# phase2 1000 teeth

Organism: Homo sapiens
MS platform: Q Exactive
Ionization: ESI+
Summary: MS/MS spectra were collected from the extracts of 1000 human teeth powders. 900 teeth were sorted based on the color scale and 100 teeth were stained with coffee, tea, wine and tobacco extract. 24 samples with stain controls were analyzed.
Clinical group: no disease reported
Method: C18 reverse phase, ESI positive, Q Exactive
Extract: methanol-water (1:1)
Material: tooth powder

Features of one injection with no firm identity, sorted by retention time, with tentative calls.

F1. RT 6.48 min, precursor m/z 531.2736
{119.086, 100}[C9H11+] {133.065, 15}[C9H9O+] {91.054, 3}
Which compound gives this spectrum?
Tentative composition C34H35N4O2+. Another ion of the same compound would help confirm this.

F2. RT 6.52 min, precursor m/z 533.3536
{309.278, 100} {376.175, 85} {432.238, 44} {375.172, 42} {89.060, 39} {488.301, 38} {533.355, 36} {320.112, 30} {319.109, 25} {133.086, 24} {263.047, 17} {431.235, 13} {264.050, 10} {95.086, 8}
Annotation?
Small ions: 133.086 C6H13O3+, 95.086 C7H11+, 89.060 C4H9O2+. Often a marker: 133.086 (polyethylene glycol unit), 89.060 (polyethylene glycol unit); isomers are possible. No confident formula. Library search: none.

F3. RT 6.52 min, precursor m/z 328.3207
{311.294, 100}[C20H39O2+] {95.086, 76}[C7H11+] {109.101, 59}[C8H13+] {97.101, 57}[C7H13+] {83.086, 56}[C6H11+] {81.070, 43}[C6H9+] {328.320, 39}[C20H42NO2+ precursor] {98.104, 25} {123.117, 25}[C9H15+] {111.117, 23}[C8H15+] {110.105, 19} {310.311, 12}[C20H40NO+] {124.121, 10} {84.089, 10}
What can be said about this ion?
[M+H]+ of C20H41NO2; probably NAE 18:0, CCCCCCCCCCCCCCCCCC(=O)NCCO or a near isomer.
Ranked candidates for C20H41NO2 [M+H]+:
  0.78 NAE 18:0, CCCCCCCCCCCCCCCCCC(=O)NCCO
  0.22 something else

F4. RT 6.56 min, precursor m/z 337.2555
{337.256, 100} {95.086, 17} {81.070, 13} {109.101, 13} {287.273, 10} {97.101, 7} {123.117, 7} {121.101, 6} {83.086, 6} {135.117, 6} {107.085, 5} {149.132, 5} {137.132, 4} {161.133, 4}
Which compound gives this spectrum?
Ranked ion formulas (unconfirmed): C21H37OS+ 0.89. Assuming C21H37OS+: peaks explained: 287.273 C21H35+, 161.133 C12H17+, 149.132 C11H17+, 137.132 C10H17+, 135.117 C10H15+, 123.117 C9H15+, 121.101 C9H13+, 109.101 C8H13+, 107.085 C8H11+, 97.101 C7H13+, 95.086 C7H11+, 83.086 C6H11+, 81.070 C6H9+. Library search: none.

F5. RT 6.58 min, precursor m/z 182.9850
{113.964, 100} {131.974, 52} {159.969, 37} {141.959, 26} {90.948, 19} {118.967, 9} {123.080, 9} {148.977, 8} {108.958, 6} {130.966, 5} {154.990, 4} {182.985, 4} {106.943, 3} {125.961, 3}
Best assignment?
Likely inorganic or metal-containing ion.

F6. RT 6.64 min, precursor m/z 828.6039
{309.278, 100}[C20H37O2+] {89.060, 19}[C4H9O2+] {133.086, 12}[C6H13O3+] {177.112, 3} {95.086, 3} {81.070, 3} {87.044, 2} {353.305, 2} {83.086, 2}
Best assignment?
[M+NH4]+ of C42H82O14; a weak lead is CCCCCCCCC=CCCCCCCCC(=O)OCCOCCOCCOCCOCCOCCOCCOCCOCCOCCOCCOCCO or something close to it.
Ranked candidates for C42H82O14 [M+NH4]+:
  0.68 CCCCCCCCC=CCCCCCCCC(=O)OCCOCCOCCOCCOCCOCCOCCOCCOCCOCCOCCOCCO
  0.32 something else

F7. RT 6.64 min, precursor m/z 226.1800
{173.132, 100}[C13H17+] {161.970, 86} {81.070, 74}[C6H9+] {95.085, 67}[C7H11+] {114.956, 57} {107.086, 53}[C8H11+] {226.180, 46}[C13H24NO2+ precursor] {131.086, 40}[C10H11+] {115.964, 39} {163.148, 38}[C12H19+] {116.972, 36} {93.070, 33}[C7H9+] {132.967, 32} {209.153, 26}[C13H21O2+]
Best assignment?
Tentative composition C13H24NO2+.

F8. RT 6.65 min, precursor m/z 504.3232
{375.172, 100}[C21H28O4P+] {431.234, 44}[C25H36O4P+] {319.109, 42}[C17H20O4P+] {487.297, 27}[C29H44O4P+] {263.046, 20}[C13H12O4P+]
What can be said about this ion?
[M+NH4]+ of C29H43O4P; best candidate, uncertain: CC(C)(C)c1cc2c(c(C(C)(C)C)c1)OP(=O)(O)Oc1c(cc(C(C)(C)C)cc1C(C)(C)C)C2.
Ranked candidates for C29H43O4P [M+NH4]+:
  0.63 CC(C)(C)c1cc2c(c(C(C)(C)C)c1)OP(=O)(O)Oc1c(cc(C(C)(C)C)cc1C(C)(C)C)C2
  0.37 something else

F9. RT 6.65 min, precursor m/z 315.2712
{315.271, 100}[C19H39OS+ precursor] {83.086, 11}[C6H11+] {97.101, 11}[C7H13+] {87.026, 5}[C4H7S+] {111.117, 5}[C8H15+] {95.086, 5}[C7H11+] {81.070, 5}[C6H9+] {77.006, 4}[C2H5OS+] {85.101, 4}[C6H13+] {109.101, 3}[C8H13+] {91.021, 2}[C3H7OS+] {101.042, 2}[C5H9S+] {297.261, 2}[C19H37S+] {105.037, 2}[C4H9OS+]
What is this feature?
Likely formula C19H38OS ([M+H]+, ion C19H39OS+).

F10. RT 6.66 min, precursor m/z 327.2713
{327.271, 100}[C20H39OS+ precursor] {95.086, 19}[C7H11+] {97.101, 15}[C7H13+] {81.070, 14}[C6H9+] {83.086, 13}[C6H11+] {109.101, 12}[C8H13+] {111.117, 8}[C8H15+] {123.117, 8}[C9H15+] {77.006, 4}[C2H5OS+] {137.133, 3}[C10H17+] {125.133, 3}[C9H17+] {85.101, 2}[C6H13+] {277.289, 2}[C20H37+] {121.101, 2}[C9H13+]
What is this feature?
Tentative composition C20H39OS+.

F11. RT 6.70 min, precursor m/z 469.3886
{415.357, 100}[C28H47O2+] {291.232, 53} {85.028, 46}[C4H5O2+] {95.085, 44}[C7H11+] {81.070, 39}[C6H9+] {433.367, 35}[C28H49O3+] {109.101, 33}[C8H13+] {135.117, 25}[C10H15+] {83.086, 25}[C6H11+] {97.101, 25}[C7H13+] {133.101, 23}[C10H13+] {121.101, 22}[C9H13+] {107.085, 19}[C8H11+] {123.117, 19}[C9H15+]
Identity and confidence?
Tentative composition C28H53O5+. A better scan would help confirm this.

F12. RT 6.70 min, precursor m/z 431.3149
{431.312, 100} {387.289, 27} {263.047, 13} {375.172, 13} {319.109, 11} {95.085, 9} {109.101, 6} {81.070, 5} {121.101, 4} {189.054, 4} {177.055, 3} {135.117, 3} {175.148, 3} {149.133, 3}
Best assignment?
Small ions: 149.133 C11H17+, 135.117 C10H15+, 121.101 C9H13+, 109.101 C8H13+, 95.085 C7H11+, 81.070 C6H9+. No confident formula. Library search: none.

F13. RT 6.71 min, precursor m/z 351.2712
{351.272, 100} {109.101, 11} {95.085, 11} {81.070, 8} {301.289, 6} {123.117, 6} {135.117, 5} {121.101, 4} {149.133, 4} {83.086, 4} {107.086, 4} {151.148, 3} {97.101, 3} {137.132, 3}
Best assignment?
Small ions: 151.148 C11H19+, 149.133 C11H17+, 137.132 C10H17+, 135.117 C10H15+, 123.117 C9H15+, 121.101 C9H13+, 109.101 C8H13+, 107.086 C8H11+, 97.101 C7H13+, 95.085 C7H11+, 83.086 C6H11+, 81.070 C6H9+. Ranked ion formulas (unconfirmed): C22H39OS+ 0.48. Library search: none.

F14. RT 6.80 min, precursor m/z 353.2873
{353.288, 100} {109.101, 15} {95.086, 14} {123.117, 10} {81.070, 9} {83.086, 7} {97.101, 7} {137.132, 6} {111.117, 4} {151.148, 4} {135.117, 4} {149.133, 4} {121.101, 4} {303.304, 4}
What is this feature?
Small ions: 151.148 C11H19+, 149.133 C11H17+, 137.132 C10H17+, 135.117 C10H15+, 123.117 C9H15+, 121.101 C9H13+, 111.117 C8H15+, 109.101 C8H13+, 97.101 C7H13+, 95.086 C7H11+, 83.086 C6H11+, 81.070 C6H9+. Ranked ion formulas (unconfirmed): C22H41OS+ 0.34. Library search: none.

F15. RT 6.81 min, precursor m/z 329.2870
{329.287, 100}[C20H41OS+ precursor] {83.086, 11}[C6H11+] {97.101, 11}[C7H13+] {85.101, 6}[C6H13+] {111.117, 4}[C8H15+] {95.086, 4}[C7H11+] {77.006, 4}[C2H5OS+] {81.070, 3}[C6H9+] {87.026, 3}[C4H7S+] {109.101, 3}[C8H13+] {91.021, 2}[C3H7OS+] {105.037, 2}[C4H9OS+] {133.068, 2}[C6H13OS+] {119.053, 2}[C5H11OS+]
Which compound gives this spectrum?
Likely formula C20H40OS ([M+H]+, ion C20H41OS+).
